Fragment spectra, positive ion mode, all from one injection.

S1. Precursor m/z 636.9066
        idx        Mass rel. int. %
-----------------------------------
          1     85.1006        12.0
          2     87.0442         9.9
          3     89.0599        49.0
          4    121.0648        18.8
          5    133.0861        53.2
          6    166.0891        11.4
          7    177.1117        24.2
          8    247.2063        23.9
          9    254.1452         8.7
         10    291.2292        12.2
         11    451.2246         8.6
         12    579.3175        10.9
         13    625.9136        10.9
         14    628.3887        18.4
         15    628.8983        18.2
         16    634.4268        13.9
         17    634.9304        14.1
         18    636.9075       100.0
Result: Small ions: 89.0599 C4H9O2+, 87.0442 C4H7O2+, 85.1006 C6H13+. Often a marker: 89.0599 (polyethylene glycol unit); isomers are possible. Formula: undetermined. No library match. RT = 6.2 min

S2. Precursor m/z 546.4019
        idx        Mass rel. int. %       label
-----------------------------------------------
          1     85.1030        29.0
          2     87.0431        17.5   C4H7O2+
          3     89.0586        55.7
          4    102.0687        15.6
          5    121.0655        29.1    C8H9O+
          6    133.0870        36.8
          7    165.0912        16.8 C10H13O2+
          8    177.1126        24.1
          9    210.1177        10.9
         10    232.1314        14.1
         11    243.1497        15.4
         12    247.2025        35.7
         13    291.2308        42.0 C19H31O2+
         14    403.2373        15.6
         15    471.2910        12.5
         16    529.3701        80.6 C29H53O8+ (loss of NH3)
         17    530.3770        39.1
         18    546.3975       100.0 C29H56NO8+ (precursor)
Result: [M+NH4]+ of C29H52O8; a weak lead is CCCCCCCCCc1ccc(OCCOCCOCCOCCOCCOCCOCCO)cc1 or something close to it. RT = 6.4 min.
Ranked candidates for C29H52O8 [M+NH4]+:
- CCCCCCC(C)(C)c1ccc(OCCOCCOCCOCCOCCOCCOCCO)cc1: 21%
- CCCCCCCCCc1ccc(OCCOCCOCCOCCOCCOCCOCCO)cc1: 12%
- none of these: 67%

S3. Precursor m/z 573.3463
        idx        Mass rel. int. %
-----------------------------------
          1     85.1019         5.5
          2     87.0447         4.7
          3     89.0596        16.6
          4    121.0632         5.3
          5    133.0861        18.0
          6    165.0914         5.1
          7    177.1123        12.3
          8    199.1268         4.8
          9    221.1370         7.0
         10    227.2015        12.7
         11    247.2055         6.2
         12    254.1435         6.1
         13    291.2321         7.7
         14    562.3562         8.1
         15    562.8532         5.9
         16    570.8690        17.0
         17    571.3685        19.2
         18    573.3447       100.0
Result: Small ions: 89.0596 C4H9O2+, 87.0447 C4H7O2+, 85.1019 C6H13+. Often a marker: 89.0596 (polyethylene glycol unit); isomers are possible. Formula: undetermined. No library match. RT = 6.3 min

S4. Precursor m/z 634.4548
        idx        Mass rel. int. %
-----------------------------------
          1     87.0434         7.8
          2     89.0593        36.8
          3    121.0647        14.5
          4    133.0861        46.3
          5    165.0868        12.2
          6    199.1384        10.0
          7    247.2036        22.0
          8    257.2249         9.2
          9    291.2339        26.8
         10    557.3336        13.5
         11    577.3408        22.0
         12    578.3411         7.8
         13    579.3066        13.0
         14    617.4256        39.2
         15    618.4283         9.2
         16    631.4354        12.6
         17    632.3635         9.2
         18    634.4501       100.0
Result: Tentatively Nonoxynol-9, CCCCCCCCCc1ccc(OCCOCCOCCOCCOCCOCCOCCOCCOCCO)cc1 (C33H60O10, [M+NH4]+). RT = 6.4 min

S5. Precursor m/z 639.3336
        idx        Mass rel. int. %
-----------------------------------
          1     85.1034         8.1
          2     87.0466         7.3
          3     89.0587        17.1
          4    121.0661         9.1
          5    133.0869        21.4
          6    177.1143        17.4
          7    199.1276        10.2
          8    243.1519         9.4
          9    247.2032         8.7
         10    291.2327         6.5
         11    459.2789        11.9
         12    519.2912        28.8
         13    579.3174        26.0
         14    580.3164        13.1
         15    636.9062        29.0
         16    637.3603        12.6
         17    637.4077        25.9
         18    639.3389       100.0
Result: Ion formula probably C31H52NaO12+. This scan alone may not settle the call. RT = 6.3 min

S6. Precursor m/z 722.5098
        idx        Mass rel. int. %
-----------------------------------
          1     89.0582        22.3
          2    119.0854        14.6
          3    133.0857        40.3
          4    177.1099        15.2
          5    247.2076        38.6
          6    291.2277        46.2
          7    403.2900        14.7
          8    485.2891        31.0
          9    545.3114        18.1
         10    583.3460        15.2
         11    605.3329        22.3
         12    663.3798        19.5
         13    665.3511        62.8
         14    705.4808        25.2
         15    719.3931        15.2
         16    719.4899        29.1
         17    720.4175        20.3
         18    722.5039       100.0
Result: Ion formula C37H72NO12+; adduct and structure open. This scan alone may not settle the call. RT = 6.4 min

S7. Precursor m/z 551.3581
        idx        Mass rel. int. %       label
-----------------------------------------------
          1     89.0598         7.7
          2    133.0859         3.1
          3    161.1275         1.9
          4    175.1488         2.8   C13H19+
          5    177.1151         3.1
          6    231.2119         5.2   C17H27+
          7    232.2164         2.2
          8    291.2297         2.7 C17H32NaO2+
          9    292.2374         2.2
         10    303.1444         2.0 C14H23O7+
         11    373.2406         2.6
         12    433.2559         7.4 C23H38NaO6+
         13    434.2620         2.6
         14    471.2956         3.4
         15    491.2967         3.4 C26H44NaO7+ (loss of C3H8O)
         16    493.2791         7.4 C25H42NaO8+ (loss of C4H10)
         17    545.3602         4.6
         18    551.3558       100.0 C29H52NaO8+ (precursor)
Result: Likely formula C29H52O8 ([M+Na]+, ion C29H52NaO8+). Another ion of the same compound would help confirm this. RT = 6.4 min

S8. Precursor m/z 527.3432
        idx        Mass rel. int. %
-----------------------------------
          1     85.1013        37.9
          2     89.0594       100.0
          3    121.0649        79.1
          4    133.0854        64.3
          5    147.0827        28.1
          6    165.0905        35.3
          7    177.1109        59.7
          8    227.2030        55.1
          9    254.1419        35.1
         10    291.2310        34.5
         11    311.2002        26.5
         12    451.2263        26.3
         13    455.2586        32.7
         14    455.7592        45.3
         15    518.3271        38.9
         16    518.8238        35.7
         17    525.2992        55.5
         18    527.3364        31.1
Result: Ion formula probably C25H51O11+. This scan alone may not settle the call. RT = 6.3 min

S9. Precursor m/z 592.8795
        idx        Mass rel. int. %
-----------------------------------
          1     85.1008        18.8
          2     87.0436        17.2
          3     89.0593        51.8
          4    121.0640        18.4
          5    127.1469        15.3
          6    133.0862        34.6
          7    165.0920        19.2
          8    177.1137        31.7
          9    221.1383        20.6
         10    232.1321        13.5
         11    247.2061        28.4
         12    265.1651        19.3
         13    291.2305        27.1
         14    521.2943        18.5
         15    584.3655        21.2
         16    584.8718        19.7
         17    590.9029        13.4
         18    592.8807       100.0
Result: Small ions: 165.0920 C10H13O2+, 133.0862 C6H13O3+, 89.0593 C4H9O2+, 87.0436 C4H7O2+, 85.1008 C6H13+. Often a marker: 133.0862 (polyethylene glycol unit), 89.0593 (polyethylene glycol unit); isomers are possible. Formula: undetermined. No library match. RT = 6.2 min

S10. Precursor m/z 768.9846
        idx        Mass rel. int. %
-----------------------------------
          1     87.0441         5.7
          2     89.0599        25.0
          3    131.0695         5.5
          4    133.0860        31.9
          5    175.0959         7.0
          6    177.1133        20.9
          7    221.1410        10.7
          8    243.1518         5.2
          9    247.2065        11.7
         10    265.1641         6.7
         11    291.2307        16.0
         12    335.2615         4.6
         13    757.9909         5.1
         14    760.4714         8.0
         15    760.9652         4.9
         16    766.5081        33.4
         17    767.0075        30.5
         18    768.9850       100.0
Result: Small ions: 89.0599 C4H9O2+, 87.0441 C4H7O2+. Often a marker: 89.0599 (polyethylene glycol unit); isomers are possible. Formula: undetermined. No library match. RT = 6.2 min

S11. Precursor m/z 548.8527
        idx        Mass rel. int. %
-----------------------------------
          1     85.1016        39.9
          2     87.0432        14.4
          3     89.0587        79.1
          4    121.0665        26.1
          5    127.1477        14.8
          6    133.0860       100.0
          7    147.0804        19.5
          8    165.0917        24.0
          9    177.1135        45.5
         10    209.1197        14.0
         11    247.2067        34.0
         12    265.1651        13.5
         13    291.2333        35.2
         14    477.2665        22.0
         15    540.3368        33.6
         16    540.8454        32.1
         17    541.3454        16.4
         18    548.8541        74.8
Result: Small ions: 127.1477 C9H19+, 89.0587 C4H9O2+, 87.0432 C4H7O2+, 85.1016 C6H13+. Often a marker: 89.0587 (polyethylene glycol unit); isomers are possible. Formula: undetermined. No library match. RT = 6.3 min

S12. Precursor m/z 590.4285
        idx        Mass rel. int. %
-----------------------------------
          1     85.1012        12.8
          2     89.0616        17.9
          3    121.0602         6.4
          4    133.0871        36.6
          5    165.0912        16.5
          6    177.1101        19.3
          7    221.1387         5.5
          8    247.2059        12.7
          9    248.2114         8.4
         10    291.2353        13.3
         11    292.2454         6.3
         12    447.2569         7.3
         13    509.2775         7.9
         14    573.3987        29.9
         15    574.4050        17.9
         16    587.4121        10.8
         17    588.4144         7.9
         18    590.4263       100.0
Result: Ion formula C31H60NO9+; adduct and structure open. This scan alone may not settle the call. RT = 6.4 min

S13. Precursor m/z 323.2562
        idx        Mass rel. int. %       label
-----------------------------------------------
          1     83.0859         3.1    C6H11+
          2     85.0996         2.4
          3     95.0855         2.2    C7H11+
          4     97.1019         5.7    C7H13+
          5    135.1154         6.1
          6    139.1105         2.1
          7    149.1300         2.9
          8    155.1780         1.9
          9    167.1447         1.9
         10    171.1385         3.7 C10H19O2+
         11    191.1793         2.7
         12    195.1745         2.2  C13H23O+
         13    247.2429         4.5 C18H31+ (loss of H5NaO3)
         14    265.2515        15.8
         15    283.2623        22.7 C18H35O2+ (loss of HNaO)
         16    284.2645         7.3
         17    321.2031         2.2
         18    323.2552       100.0 C18H36NaO3+ (precursor)
Result: Ion formula probably C18H36NaO3+. RT = 6.4 min

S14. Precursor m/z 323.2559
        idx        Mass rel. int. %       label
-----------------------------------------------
          1     95.0850         1.7    C7H11+
          2     97.0626         3.3 C4H10NaO+
          3    111.1162         2.7    C8H15+
          4    123.1168         2.0    C9H15+
          5    125.0943         1.8 C6H14NaO+
          6    135.1177         3.5   C10H15+
          7    139.1122         2.5   C9H15O+
          8    143.1067         1.9  C8H15O2+
          9    153.1279         3.0  C10H17O+
         10    157.1263         1.7
         11    181.1581         2.1  C12H21O+
         12    185.1554         2.1
         13    213.1852         2.6 C13H25O2+
         14    247.2423         6.1 C18H31+ (loss of H5NaO3)
         15    265.2531        10.5 C18H33O+ (loss of H3NaO2)
         16    283.2611        19.7
         17    284.2599         1.7
         18    323.2549       100.0 C18H36NaO3+ (precursor)
Result: Ion formula probably C18H36NaO3+. RT = 6.4 min

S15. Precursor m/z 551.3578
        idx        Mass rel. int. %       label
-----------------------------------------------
          1     85.1010         2.7    C6H13+
          2     89.0594         2.5
          3    133.0849         2.0
          4    149.1327         1.4   C11H17+
          5    175.1492         1.6   C13H19+
          6    210.1166         1.4
          7    221.1375         1.5
          8    231.2121         4.5   C17H27+
          9    373.2342         1.9 C21H34NaO4+
         10    431.2751         1.5 C24H40NaO5+
         11    433.2580         2.9 C23H38NaO6+
         12    465.2424         4.5
         13    471.2912         1.5 C23H44NaO8+ (loss of C6H8)
         14    491.2997         1.4 C26H44NaO7+ (loss of C3H8O)
         15    493.2776         3.7 C25H42NaO8+ (loss of C4H10)
         16    494.2803         2.6
         17    549.3068         1.4
         18    551.3547       100.0 C29H52NaO8+ (precursor)
Result: Likely formula C29H52O8 ([M+Na]+, ion C29H52NaO8+). Another ion of the same compound would help confirm this. RT = 6.4 min

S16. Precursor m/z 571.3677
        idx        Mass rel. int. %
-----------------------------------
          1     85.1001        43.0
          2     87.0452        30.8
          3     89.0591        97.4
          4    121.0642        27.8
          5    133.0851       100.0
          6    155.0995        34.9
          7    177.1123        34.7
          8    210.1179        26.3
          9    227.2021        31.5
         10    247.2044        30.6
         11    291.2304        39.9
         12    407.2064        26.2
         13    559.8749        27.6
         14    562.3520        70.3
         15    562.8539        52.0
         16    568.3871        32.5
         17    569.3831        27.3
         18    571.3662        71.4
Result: Ion formula probably C27H55O12+. This scan alone may not settle the call. RT = 6.3 min

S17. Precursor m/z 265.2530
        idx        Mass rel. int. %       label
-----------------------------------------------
          1     79.0541         4.7     C6H7+
          2     81.0697        13.0     C6H9+
          3     83.0881        20.5
          4     93.0684         4.4
          5     95.0893         6.7
          6     97.0654         4.5    C6H9O+
          7     97.1007         7.1    C7H13+
          8    107.0863         8.9    C8H11+
          9    109.0990         5.8
         10    123.1170         7.7    C9H15+
         11    137.1336         6.3
         12    149.1317         5.9   C11H17+
         13    163.1459         9.4
         14    165.1633         8.3   C12H21+
         15    177.1649        14.7
         16    247.2405        47.9 C18H31+ (loss of H2O)
         17    248.2479         6.9
         18    265.2534       100.0 C18H33O+ (precursor)
Result: Ion formula C18H33O+; adduct and structure open. This scan alone may not settle the call. RT = 6.4 min

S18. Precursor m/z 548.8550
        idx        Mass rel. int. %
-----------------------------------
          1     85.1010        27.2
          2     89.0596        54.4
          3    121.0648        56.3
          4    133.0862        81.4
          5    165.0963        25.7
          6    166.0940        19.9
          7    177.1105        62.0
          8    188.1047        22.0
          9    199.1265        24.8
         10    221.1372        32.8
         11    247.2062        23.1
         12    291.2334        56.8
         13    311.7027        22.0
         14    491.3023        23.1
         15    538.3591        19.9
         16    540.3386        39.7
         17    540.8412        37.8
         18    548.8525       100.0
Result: Small ions: 133.0862 C6H13O3+, 89.0596 C4H9O2+, 85.1010 C6H13+. Often a marker: 133.0862 (polyethylene glycol unit), 89.0596 (polyethylene glycol unit); isomers are possible. Formula: undetermined. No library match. RT = 6.3 min

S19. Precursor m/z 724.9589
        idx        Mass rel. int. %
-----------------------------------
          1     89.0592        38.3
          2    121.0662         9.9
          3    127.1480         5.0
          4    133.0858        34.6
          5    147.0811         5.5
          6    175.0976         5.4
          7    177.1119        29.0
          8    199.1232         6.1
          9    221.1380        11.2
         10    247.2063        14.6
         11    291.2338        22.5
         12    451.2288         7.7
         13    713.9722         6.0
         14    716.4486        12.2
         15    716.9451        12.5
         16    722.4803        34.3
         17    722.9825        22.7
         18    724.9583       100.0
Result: Small ions: 127.1480 C9H19+, 89.0592 C4H9O2+. Often a marker: 89.0592 (polyethylene glycol unit); isomers are possible. Formula: undetermined. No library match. RT = 6.2 min

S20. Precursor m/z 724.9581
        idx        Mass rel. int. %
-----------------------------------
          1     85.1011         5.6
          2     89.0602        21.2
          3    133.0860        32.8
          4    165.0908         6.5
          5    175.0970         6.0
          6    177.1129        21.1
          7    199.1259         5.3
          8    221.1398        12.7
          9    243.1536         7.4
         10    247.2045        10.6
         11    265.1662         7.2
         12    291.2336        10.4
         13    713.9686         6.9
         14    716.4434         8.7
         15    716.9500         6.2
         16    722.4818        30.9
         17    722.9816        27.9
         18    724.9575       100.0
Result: Small ions: 89.0602 C4H9O2+, 85.1011 C6H13+. Often a marker: 89.0602 (polyethylene glycol unit); isomers are possible. Formula: undetermined. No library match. RT = 6.2 min

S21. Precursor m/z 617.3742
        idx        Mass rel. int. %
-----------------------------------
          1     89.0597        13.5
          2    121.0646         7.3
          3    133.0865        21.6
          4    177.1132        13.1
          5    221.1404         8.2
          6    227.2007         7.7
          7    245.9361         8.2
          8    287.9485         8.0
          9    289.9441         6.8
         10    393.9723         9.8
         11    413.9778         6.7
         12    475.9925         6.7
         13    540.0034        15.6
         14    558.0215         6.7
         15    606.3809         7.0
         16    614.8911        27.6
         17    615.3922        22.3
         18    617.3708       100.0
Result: Small ions: 133.0865 C6H13O3+, 89.0597 C4H9O2+. Often a marker: 133.0865 (polyethylene glycol unit), 89.0597 (polyethylene glycol unit); isomers are possible. Formula: undetermined. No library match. RT = 6.2 min

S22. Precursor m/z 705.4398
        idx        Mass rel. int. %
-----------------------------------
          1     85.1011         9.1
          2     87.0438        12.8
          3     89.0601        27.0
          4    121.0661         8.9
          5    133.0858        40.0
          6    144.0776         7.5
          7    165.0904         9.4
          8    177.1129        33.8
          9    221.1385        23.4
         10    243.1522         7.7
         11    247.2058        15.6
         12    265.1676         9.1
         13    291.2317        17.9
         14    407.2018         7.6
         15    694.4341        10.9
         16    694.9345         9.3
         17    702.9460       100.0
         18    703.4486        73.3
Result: Small ions: 89.0601 C4H9O2+, 87.0438 C4H7O2+, 85.1011 C6H13+. Often a marker: 89.0601 (polyethylene glycol unit); isomers are possible. Formula: undetermined. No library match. RT = 6.2 min

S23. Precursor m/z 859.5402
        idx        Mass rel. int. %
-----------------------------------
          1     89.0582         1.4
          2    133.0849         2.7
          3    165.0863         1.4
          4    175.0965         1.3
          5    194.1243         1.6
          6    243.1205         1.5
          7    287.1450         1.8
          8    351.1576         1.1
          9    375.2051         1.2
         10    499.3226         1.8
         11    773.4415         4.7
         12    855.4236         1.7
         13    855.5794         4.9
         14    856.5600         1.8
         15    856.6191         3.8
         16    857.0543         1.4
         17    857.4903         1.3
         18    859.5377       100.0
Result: Ion formula probably C43H80NaO15+. This scan alone may not settle the call. RT = 6.3 min

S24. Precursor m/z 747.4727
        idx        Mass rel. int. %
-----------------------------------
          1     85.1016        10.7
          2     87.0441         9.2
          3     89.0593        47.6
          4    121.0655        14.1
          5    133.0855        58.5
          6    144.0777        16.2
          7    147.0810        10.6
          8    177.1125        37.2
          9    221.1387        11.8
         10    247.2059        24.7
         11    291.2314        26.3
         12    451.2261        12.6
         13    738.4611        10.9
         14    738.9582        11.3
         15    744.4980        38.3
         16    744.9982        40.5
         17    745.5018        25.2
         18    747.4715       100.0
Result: Small ions: 121.0655 C8H9O+, 89.0593 C4H9O2+, 87.0441 C4H7O2+, 85.1016 C6H13+. Often a marker: 89.0593 (polyethylene glycol unit); isomers are possible. Formula: undetermined. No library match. RT = 6.2 min

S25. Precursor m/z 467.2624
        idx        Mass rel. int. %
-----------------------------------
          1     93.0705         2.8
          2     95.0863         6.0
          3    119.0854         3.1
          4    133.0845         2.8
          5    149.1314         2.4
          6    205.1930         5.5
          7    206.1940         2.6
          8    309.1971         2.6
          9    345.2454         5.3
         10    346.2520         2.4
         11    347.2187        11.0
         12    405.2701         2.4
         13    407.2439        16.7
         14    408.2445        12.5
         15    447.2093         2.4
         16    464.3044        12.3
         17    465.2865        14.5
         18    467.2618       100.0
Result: Ion formula probably C23H40NaO8+. This scan alone may not settle the call. RT = 6.3 min

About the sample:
Source: Homo sapiens
Instrument: maXis
Study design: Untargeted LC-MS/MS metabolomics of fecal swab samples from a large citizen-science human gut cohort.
Material: feces
Clinical group: healthy
Extract: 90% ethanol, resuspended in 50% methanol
Data set: AmericanGut3K dataset
